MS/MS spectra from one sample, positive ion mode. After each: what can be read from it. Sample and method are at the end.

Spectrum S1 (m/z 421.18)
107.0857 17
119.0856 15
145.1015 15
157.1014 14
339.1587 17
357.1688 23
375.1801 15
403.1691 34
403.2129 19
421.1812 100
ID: By mass alone: 157.1014 C12H13+, 145.1015 C11H13+, 119.0856 C9H11+, 107.0857 C8H11+. No confident formula. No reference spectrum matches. It comes off at 6.6 min.

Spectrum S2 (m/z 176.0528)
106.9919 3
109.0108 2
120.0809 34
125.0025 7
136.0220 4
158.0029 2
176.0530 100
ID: No confident formula. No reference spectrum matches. It comes off at 6.5 min.

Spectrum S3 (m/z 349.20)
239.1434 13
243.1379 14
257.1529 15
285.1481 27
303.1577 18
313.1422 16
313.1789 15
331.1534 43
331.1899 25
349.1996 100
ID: No confident formula. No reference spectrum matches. It comes off at 6.7 min.

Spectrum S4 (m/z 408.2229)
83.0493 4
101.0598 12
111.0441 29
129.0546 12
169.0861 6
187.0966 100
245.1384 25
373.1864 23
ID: By mass alone: 129.0546 C6H9O3+, 111.0441 C6H7O2+, 101.0598 C5H9O2+. No confident formula. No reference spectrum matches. It comes off at 6.8 min.

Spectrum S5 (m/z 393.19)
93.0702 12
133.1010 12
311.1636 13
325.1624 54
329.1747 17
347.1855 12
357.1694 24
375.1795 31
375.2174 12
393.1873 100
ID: By mass alone: 133.1010 C10H13+, 93.0702 C7H9+. No confident formula. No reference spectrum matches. It comes off at 6.6 min.

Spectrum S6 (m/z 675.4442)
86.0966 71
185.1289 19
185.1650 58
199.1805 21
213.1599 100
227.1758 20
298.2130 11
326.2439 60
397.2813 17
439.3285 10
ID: By mass alone: 86.0966 C5H12N+. Often a marker: 86.0966 (leucine or isoleucine immonium); isomers are possible. No confident formula. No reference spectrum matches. It comes off at 6.8 min.

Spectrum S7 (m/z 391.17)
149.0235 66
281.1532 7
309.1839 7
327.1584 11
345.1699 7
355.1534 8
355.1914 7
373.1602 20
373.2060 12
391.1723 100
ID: Probably not a sample metabolite as such: calcium adduct ion, CaC16H33NO5S+. Estimated probability 0.53. It comes off at 6.6 min.

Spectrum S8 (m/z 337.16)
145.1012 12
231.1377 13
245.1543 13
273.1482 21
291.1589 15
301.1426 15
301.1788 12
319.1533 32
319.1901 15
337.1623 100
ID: Probably not a sample metabolite as such: calcium adduct ion, CaC13H31NO4S+. Estimated probability 0.57. It comes off at 6.6 min.

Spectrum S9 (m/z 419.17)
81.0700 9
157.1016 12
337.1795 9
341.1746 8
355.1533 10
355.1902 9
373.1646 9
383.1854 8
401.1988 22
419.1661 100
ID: By mass alone: 157.1016 C12H13+, 81.0700 C6H9+. No confident formula. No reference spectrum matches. It comes off at 6.5 min.

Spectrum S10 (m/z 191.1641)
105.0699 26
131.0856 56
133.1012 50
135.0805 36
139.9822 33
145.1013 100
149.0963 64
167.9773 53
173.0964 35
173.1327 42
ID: No confident formula. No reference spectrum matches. It comes off at 6.8 min.

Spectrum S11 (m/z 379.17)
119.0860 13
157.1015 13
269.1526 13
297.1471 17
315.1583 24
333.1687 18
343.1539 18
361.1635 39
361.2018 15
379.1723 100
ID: Probably not a sample metabolite as such: calcium adduct ion, CaC15H33NO5S+. Estimated probability 0.60. It comes off at 6.6 min.

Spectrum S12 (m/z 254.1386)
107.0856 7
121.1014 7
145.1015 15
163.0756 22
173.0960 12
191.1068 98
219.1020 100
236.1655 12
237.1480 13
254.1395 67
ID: By mass alone: 145.1015 C11H13+, 121.1014 C9H13+, 107.0856 C8H11+. No confident formula. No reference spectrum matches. It comes off at 6.6 min.

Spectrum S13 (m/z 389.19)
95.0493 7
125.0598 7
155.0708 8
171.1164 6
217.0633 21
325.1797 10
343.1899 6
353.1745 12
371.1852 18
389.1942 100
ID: By mass alone: 171.1164 C13H15+, 155.0708 C8H11O3+, 125.0598 C7H9O2+, 95.0493 C6H7O+. No confident formula. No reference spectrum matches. It comes off at 6.7 min.

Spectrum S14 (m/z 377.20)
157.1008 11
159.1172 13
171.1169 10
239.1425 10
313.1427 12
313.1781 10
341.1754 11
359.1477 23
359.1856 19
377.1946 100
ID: Probably not a sample metabolite as such: calcium adduct ion, CaC17H36NO3Cl+. Estimated probability 0.52. It comes off at 6.6 min.

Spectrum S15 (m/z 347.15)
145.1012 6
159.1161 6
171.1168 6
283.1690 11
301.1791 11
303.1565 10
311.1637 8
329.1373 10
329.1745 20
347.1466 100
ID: By mass alone: 171.1168 C13H15+, 145.1012 C11H13+. No confident formula. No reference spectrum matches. It comes off at 6.7 min.

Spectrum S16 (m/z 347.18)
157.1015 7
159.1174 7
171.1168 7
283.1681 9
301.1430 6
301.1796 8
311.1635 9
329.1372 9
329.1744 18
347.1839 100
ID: Probably not a sample metabolite as such: calcium adduct ion, CaC15H33NO3S+. Estimated probability 0.51. It comes off at 6.6 min.

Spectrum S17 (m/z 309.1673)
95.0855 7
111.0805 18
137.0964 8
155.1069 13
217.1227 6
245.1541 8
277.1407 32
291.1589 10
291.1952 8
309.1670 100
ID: By mass alone: 155.1069 C9H15O2+, 137.0964 C9H13O+, 111.0805 C7H11O+, 95.0855 C7H11+. No confident formula. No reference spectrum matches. It comes off at 6.6 min.

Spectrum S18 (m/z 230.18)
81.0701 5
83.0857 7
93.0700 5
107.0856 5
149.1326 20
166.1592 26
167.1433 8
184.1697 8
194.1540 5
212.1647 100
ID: No confident formula. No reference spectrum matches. It comes off at 6.7 min.

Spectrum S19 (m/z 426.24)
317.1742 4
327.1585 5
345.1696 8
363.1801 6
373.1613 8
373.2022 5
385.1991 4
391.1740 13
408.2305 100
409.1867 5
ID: No confident formula. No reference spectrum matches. It comes off at 6.8 min.

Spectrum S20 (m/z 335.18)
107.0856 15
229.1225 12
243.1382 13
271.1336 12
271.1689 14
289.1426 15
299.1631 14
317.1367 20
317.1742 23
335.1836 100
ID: Probably not a sample metabolite as such: calcium adduct ion, CaC14H33NO3S+. Estimated probability 0.58. It comes off at 6.7 min.

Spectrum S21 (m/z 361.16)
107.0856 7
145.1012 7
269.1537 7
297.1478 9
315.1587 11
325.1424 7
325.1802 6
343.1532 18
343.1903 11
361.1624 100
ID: Probably not a sample metabolite as such: calcium adduct ion, CaC15H31NO4S+. Estimated probability 0.56. It comes off at 6.6 min.

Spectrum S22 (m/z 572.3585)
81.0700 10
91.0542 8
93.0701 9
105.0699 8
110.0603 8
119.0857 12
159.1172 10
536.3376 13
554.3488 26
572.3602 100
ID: By mass alone: 159.1172 C12H15+, 119.0857 C9H11+, 105.0699 C8H9+, 93.0701 C7H9+, 81.0700 C6H9+. No confident formula. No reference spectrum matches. It comes off at 6.6 min.

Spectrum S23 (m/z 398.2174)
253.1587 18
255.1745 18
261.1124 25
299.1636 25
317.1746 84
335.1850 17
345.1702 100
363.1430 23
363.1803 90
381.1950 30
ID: No confident formula. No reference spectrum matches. It comes off at 6.6 min.

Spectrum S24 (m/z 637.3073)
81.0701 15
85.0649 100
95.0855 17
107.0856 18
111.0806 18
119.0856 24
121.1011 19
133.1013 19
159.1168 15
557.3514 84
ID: By mass alone: 133.1013 C10H13+, 121.1011 C9H13+, 119.0856 C9H11+, 111.0806 C7H11O+, 85.0649 C5H9O+. No confident formula. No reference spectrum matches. It comes off at 6.6 min.

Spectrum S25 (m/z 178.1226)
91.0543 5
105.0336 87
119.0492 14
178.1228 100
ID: By mass alone: 91.0543 C7H7+. No confident formula. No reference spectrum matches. It comes off at 6.7 min.

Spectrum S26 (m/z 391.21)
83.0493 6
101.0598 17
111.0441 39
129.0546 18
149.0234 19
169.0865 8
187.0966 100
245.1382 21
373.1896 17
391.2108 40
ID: By mass alone: 169.0865 C9H13O3+, 129.0546 C6H9O3+, 111.0441 C6H7O2+, 101.0598 C5H9O2+, 83.0493 C5H7O+. No confident formula. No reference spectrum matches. It comes off at 6.8 min.

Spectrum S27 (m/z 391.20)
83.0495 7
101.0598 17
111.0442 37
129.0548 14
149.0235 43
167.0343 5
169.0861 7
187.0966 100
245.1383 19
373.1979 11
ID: By mass alone: 129.0548 C6H9O3+, 111.0442 C6H7O2+, 101.0598 C5H9O2+, 83.0495 C5H7O+. No confident formula. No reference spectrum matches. It comes off at 6.8 min.

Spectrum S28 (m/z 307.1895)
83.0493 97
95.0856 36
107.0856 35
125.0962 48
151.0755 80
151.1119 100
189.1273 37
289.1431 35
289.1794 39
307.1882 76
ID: By mass alone: 151.1119 C10H15O+, 125.0962 C8H13O+, 107.0856 C8H11+, 95.0856 C7H11+, 83.0493 C5H7O+. No confident formula. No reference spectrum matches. It comes off at 6.7 min.

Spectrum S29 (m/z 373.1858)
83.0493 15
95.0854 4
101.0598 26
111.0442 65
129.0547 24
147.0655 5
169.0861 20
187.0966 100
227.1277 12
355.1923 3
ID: Possibly a dimer of the ion at 187.0966. By mass alone: 129.0547 C6H9O3+, 111.0442 C6H7O2+, 101.0598 C5H9O2+, 83.0493 C5H7O+. No confident formula. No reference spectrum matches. It comes off at 6.8 min.

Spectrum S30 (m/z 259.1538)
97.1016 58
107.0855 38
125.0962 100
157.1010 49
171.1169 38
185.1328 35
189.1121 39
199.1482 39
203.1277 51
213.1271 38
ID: By mass alone: 125.0962 C8H13O+, 107.0855 C8H11+, 97.1016 C7H13+. No confident formula. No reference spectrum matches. It comes off at 6.5 min.

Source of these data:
Source given for the study: environmental samples
Instrument: Q Exactive
Material: coral reef seawater dissolved organic matter
Extract: PPL solid phase extraction
Setting: coral reef
Study: Coral Reef DOM - HRAMP
Accession: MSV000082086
